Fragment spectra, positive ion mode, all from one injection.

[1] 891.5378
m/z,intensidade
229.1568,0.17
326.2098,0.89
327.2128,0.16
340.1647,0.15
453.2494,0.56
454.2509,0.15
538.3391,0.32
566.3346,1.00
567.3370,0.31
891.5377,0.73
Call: Best ion formula, uncertain: C42H71N10O11+. This scan alone may not settle the call. (p = 0.70). tR 225 s.

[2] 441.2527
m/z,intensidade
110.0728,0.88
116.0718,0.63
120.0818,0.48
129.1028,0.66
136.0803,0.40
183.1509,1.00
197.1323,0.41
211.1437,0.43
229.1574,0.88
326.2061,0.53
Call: By mass alone: 116.0718 C5H10NO2+. tR 239 s.

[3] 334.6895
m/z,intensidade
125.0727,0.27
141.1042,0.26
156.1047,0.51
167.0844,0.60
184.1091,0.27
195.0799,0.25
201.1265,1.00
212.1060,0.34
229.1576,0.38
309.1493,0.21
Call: By mass alone: 125.0727 C6H9N2O+. tR 208 s.

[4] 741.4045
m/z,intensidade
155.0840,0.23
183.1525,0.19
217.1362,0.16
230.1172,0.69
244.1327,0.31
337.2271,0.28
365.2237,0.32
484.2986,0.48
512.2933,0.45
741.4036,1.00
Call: Tentative formulas, best first: C39H57N4O10+ (95% of fragment height); C33H61N2O16+ (95% of fragment height). tR 209 s.

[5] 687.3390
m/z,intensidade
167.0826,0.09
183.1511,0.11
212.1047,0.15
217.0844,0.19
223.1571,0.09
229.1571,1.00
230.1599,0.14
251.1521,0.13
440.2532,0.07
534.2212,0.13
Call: Tentative formulas, best first: C39H51N4O3S2+ (96% of fragment height). tR 238 s.

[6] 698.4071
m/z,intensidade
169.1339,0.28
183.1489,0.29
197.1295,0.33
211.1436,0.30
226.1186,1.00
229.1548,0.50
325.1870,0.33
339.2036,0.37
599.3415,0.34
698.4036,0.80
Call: Likely formula C32H55N7O10 ([M+H]+, ion C32H56N7O10+). This scan alone may not settle the call. (p = 0.79). tR 224 s.
Peak formulas, by exact mass: m/z 698.4036 C32H56N7O10+ (precursor); m/z 599.3415 C27H47N6O9+ (C5H9NO lost); m/z 229.1548 C11H21N2O3+; m/z 226.1186 C10H16N3O3+; m/z 211.1436 C11H19N2O2+; m/z 197.1295 C10H17N2O2+; m/z 183.1489 C10H19N2O+; m/z 169.1339 C9H17N2O+

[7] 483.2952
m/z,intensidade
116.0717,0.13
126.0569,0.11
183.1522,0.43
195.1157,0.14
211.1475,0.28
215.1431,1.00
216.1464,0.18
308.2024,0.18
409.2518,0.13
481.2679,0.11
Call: By mass alone: 126.0569 C6H8NO2+, 116.0717 C5H10NO2+. tR 219 s.

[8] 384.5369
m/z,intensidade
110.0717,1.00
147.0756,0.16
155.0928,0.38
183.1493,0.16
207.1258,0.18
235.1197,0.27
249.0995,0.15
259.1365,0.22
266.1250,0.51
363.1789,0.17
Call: No confident match or formula. tR 224 s.

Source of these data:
Source given for the study: environmental samples
MS platform: maXis
Preparation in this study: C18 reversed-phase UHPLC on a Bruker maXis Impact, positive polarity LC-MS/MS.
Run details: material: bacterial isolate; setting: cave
Data set: Cave Bacteria Metabolic Profiling
Keywords: Cave Bacteria
MassIVE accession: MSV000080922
